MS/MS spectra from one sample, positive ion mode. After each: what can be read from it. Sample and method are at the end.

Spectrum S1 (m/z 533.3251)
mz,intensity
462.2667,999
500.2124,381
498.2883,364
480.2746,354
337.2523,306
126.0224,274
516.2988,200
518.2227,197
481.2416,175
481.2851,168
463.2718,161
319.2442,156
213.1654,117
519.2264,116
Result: Tentative composition C26H49N2O7S+. This scan alone may not settle the call. Elutes at 5.4 min.

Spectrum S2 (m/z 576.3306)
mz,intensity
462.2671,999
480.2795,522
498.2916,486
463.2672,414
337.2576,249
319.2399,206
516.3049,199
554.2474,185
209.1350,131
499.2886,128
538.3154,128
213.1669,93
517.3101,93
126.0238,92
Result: Ion formula C28H51NO9P+; adduct and structure open. This scan alone may not settle the call. Elutes at 5.7 min.

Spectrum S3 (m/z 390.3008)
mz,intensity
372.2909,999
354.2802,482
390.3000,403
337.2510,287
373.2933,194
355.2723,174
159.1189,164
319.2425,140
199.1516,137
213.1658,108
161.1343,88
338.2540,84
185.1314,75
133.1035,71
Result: Ion formula C24H40NO3+; adduct and structure open. This scan alone may not settle the call. (p = 0.97). Elutes at 5.8 min.
Chance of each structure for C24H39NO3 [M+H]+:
  CC(CCC(N)=O)C1CCC2C3C(=O)CC4CC(O)CCC4(C)C3CCC12C (0.13)
  something else (0.87)

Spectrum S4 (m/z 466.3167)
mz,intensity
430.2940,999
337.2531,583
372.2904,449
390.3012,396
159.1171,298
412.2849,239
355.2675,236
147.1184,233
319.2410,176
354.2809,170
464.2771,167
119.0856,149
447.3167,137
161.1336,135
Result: Fragment formulas: 372.2904 C24H38NO2+, 337.2531 C24H33O+. Ion formula C26H44NO6+; adduct and structure open. (p = 1.00). Elutes at 5.8 min.

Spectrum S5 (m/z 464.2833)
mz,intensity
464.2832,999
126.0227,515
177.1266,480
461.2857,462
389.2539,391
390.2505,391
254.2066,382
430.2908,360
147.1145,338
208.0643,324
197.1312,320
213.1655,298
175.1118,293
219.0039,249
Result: Ion formula C26H42NO4S+; adduct and structure open. This scan alone may not settle the call. Elutes at 5.9 min.

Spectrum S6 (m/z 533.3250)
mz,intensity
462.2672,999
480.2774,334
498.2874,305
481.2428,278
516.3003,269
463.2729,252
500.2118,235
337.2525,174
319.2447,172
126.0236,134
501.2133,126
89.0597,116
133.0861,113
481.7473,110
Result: Likely formula C26H45NO7S ([M+NH4]+, ion C26H49N2O7S+). This scan alone may not settle the call. (p = 0.74). Elutes at 5.4 min.
Chance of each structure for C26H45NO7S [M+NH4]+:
  CC(CCC(=O)NCCS(=O)(=O)O)C1CCC2C3(O)CCC4CC(O)CCC4(C)C3CC(O)C12C (0.10)
  taurohyocholic acid, CC(CCC(=O)NCCS(=O)(=O)O)C1CCC2C3C(O)C(O)C4CC(O)CCC4(C)C3CCC12C (0.04)
  something else (0.86)

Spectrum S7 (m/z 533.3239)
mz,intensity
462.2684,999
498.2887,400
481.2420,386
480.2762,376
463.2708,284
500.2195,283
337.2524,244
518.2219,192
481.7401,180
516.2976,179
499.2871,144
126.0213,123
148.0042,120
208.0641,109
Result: Tentative composition C26H49N2O7S+. This scan alone may not settle the call. Elutes at 5.4 min.

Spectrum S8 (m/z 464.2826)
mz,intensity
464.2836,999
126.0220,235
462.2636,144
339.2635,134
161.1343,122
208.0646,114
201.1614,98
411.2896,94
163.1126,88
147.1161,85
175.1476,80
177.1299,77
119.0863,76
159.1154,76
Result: Fragment formulas: 208.0646 C7H14NO4S+, 163.1126 C11H15O+, 161.1343 C12H17+, 126.0220 C2H8NO3S+, 119.0863 C9H11+. Ion formula C26H42NO4S+; adduct and structure open. Elutes at 5.9 min.

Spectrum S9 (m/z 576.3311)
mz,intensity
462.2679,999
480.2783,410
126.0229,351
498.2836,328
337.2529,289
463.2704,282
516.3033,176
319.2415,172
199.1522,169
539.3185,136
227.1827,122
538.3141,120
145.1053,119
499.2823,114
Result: Tentative composition C28H51NO9P+. This scan alone may not settle the call. Elutes at 5.6 min.

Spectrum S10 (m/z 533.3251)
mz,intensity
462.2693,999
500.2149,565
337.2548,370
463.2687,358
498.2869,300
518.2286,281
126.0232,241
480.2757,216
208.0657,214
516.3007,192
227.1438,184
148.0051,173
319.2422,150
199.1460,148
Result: Fragment formulas: 516.3007 C26H46NO7S+, 462.2693 C26H40NO4S+, 319.2422 C16H35N2O2S+, 227.1438 C16H19O+, 208.0657 C7H14NO4S+, 126.0232 C2H8NO3S+. [M+NH4]+ of C26H45NO7S; probably Taurocholic acid, CC(CCC(=O)NCCS(=O)(=O)O)C1CCC2C3C(O)CC4CC(O)CCC4(C)C3CC(O)C12C or a near isomer. (p = 0.80). Elutes at 5.5 min.
Chance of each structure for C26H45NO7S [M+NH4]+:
  Taurocholic acid, CC(CCC(=O)NCCS(=O)(=O)O)C1CCC2C3C(O)CC4CC(O)CCC4(C)C3CC(O)C12C (0.41)
  CC(CCC(=O)NCCS(=O)(=O)O)C1CCC2C3(O)CCC4CC(O)CCC4(C)C3CC(O)C12C (0.09)
  CC(CCC(=O)NCCS(=O)(=O)O)C1CCC2C3C(O)CC4CC(O)CCC4(C)C3(O)CCC12C (0.05)
  CC1CC(O)CC2CC(O)C3C(CC(O)C4(C)C(C(C)CCC(=O)NCCS(=O)(=O)O)CCC34)C12 (0.05)
  CC(CCC(=O)NCCS(=O)(=O)O)C1C(O)CC2C3C(O)CC4CC(O)CCC4(C)C3CCC21C (0.04)
  something else (0.36)

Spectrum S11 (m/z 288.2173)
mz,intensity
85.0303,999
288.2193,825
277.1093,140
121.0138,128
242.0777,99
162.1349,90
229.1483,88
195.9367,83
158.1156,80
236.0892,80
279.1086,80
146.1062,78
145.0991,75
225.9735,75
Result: Ion formula C15H30NO4+; adduct and structure open. Much of the strong signal is not assigned to this ion. Elutes at 5.6 min.

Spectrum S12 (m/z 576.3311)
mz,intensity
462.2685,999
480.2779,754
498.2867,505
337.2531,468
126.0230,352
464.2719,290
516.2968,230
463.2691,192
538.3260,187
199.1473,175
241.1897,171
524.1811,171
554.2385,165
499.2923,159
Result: Ion formula C28H51NO9P+; adduct and structure open. This scan alone may not settle the call. Elutes at 5.7 min.

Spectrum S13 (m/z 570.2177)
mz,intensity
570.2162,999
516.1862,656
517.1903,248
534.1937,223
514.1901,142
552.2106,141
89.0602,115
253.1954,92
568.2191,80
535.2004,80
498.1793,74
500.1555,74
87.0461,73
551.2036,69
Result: Neutral losses: H2O to 552.2106. By mass alone: 89.0602 C4H9O2+. Commonly read as 89.0602 (polyethylene glycol unit), though other structures fit. Elutes at 5.6 min.

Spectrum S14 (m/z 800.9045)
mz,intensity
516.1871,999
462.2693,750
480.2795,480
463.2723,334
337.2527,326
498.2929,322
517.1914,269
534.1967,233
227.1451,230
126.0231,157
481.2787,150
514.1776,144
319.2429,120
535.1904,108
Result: No annotation. Elutes at 5.4 min.

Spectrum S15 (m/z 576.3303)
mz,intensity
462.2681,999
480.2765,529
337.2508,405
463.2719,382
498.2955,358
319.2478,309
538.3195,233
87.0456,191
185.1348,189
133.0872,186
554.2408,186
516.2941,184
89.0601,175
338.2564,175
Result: Tentative composition C28H51NO9P+. This scan alone may not settle the call. Elutes at 5.6 min.

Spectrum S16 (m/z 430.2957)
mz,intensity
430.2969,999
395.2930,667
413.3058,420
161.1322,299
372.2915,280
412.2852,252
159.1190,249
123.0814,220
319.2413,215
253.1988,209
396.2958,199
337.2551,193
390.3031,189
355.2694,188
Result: Fragments: 412.2852 C26H38NO3+, 372.2915 C24H38NO2+. Tentative composition C26H40NO4+. Possibly formed in the source. Elutes at 5.8 min.

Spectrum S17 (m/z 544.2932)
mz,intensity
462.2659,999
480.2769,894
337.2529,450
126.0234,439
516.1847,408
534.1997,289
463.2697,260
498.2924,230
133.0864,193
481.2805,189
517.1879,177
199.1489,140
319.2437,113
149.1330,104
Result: Peaks explained: 498.2924 C26H44NO6S+, 319.2437 C24H31+, 199.1489 C15H19+, 149.1330 C11H17+, 126.0234 C2H8NO3S+. Tentative composition C27H46NO8S+. (p = 0.53). Elutes at 5.7 min.
Chance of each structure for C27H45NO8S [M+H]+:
  CC(CCC(=O)NCCS(=O)(=O)O)C1CCC2C3C(O)CC4CC(OC=O)CCC4(C)C3CC(O)C12C (in silico) (0.07)
  CC(CCC(=O)NCCS(=O)(=O)O)C1CCC2C3C(OC=O)CC4CC(O)CCC4(C)C3CC(O)C12C (in silico) (0.04)
  something else (0.89)

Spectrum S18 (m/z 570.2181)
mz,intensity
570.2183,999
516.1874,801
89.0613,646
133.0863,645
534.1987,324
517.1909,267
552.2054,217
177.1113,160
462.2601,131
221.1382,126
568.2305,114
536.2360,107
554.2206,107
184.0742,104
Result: Neutral losses: 2 H2O to 534.1987. Elutes at 5.5 min.

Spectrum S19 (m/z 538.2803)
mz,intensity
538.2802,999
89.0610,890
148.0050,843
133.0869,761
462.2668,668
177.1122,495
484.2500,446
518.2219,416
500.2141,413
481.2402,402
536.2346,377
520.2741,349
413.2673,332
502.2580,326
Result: Neutral losses: H2O to 520.2741, 3 H2O to 484.2500. By mass alone: 133.0869 C6H13O3+, 89.0610 C4H9O2+. Commonly read as 133.0869 (polyethylene glycol unit), 89.0610 (polyethylene glycol unit), though other structures fit. Elutes at 5.4 min.

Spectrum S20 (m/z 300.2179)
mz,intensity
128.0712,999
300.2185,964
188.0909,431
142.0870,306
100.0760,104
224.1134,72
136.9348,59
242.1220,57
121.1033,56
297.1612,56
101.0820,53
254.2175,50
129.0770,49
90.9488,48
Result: Tentative composition C16H30NO4+. This scan alone may not settle the call. (p = 0.76). Elutes at 5.8 min.

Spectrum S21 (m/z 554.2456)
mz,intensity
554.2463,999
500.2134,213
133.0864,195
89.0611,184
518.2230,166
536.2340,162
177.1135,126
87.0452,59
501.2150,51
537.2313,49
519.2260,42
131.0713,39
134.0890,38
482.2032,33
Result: By mass alone: 131.0713 C6H11O3+, 89.0611 C4H9O2+, 87.0452 C4H7O2+. Commonly read as 89.0611 (polyethylene glycol unit), though other structures fit. Elutes at 5.5 min.

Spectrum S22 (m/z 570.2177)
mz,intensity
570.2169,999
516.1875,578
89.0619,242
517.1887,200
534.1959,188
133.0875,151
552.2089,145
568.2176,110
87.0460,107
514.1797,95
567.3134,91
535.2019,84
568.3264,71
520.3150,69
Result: Neutral losses: H2O to 552.2089, 3 H2O to 516.1875. By mass alone: 133.0875 C6H13O3+. Commonly read as 133.0875 (polyethylene glycol unit), though other structures fit. Elutes at 5.6 min.

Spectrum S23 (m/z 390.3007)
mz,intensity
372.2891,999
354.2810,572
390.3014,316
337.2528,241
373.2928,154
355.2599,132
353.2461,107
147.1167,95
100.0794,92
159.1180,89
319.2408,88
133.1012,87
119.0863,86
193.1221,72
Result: Fragment formulas: 354.2810 C24H36NO+, 159.1180 C12H15+, 133.1012 C10H13+, 119.0863 C9H11+. Ion formula C24H40NO3+; adduct and structure open. Elutes at 5.8 min.

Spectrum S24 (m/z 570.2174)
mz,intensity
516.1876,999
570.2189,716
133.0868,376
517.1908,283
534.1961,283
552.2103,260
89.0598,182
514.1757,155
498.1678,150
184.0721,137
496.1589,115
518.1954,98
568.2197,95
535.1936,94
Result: Neutral losses: H2O to 552.2103, 3 H2O to 516.1876. By mass alone: 133.0868 C6H13O3+, 89.0598 C4H9O2+. Commonly read as 133.0868 (polyethylene glycol unit), 89.0598 (polyethylene glycol unit), though other structures fit. Elutes at 5.5 min.

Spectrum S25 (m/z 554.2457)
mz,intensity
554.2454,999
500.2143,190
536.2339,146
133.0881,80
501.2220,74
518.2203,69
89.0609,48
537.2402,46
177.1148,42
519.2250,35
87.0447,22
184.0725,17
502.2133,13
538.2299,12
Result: By mass alone: 89.0609 C4H9O2+, 87.0447 C4H7O2+. Commonly read as 89.0609 (polyethylene glycol unit), though other structures fit. Elutes at 5.5 min.

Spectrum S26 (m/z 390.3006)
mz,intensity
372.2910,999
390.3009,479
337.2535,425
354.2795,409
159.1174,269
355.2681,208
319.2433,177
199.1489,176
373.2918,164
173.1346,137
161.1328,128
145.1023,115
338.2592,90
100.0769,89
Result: Fragments: 372.2910 C24H38NO2+, 337.2535 C24H33O+, 319.2433 C24H31+, 159.1174 C12H15+. Likely formula C24H39NO3 ([M+H]+, ion C24H40NO3+). (p = 0.87). Elutes at 5.8 min.
Chance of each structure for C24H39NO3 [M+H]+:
  CC(CCC(N)=O)C1CCC2C3C(=O)CC4CC(O)CCC4(C)C3CCC12C (0.13)
  CC(CCC(N)=O)C1CCC2C3CC(=O)C4CC(O)CCC4(C)C3CCC12C (in silico) (0.11)
  something else (0.76)

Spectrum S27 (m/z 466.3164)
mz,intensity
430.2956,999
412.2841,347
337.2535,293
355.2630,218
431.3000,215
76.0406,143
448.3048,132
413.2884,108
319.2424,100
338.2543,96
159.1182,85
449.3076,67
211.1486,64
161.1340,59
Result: Ion formula C26H44NO6+; adduct and structure open. This scan alone may not settle the call. Elutes at 5.7 min.

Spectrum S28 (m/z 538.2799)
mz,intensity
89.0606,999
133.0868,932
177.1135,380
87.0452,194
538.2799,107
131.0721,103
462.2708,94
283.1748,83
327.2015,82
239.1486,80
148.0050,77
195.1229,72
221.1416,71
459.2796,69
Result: Peaks explained: 462.2708 C26H40NO4S+, 283.1748 C16H27O2S+, 131.0721 C6H11O3+, 87.0452 C4H7O2+. Tentatively Taurocholic acid, CC(CCC(=O)NCCS(=O)(=O)O)C1CCC2C3C(O)CC4CC(O)CCC4(C)C3CC(O)C12C or a related isomer (C26H45NO7S, [M+Na]+). (p = 0.58). Elutes at 5.4 min.

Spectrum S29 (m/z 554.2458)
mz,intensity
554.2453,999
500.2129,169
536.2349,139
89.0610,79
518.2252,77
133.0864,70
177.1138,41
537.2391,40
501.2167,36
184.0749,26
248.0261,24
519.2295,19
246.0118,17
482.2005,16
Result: Ranked ion formulas (unconfirmed): C23H40NO14+ (score 0.81, explains 77%). If right, neutral C23H39NO14, [M+H]+. Under C23H40NO14+: peaks explained: 536.2349 C23H38NO13+, 518.2252 C23H36NO12+, 89.0610 C4H9O2+. Elutes at 5.5 min.

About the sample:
Organism: Mus musculus
MS platform: maXis 4G
Study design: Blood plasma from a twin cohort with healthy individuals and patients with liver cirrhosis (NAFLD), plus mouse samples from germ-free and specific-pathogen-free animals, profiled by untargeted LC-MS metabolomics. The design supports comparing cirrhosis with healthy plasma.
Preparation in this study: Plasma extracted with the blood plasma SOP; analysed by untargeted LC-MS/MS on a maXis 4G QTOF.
Run details: group: germ-free mouse
Project: Nobel twin study blood plasma
Keywords: blood, serum, twins, NAFLD, Cirrhosis
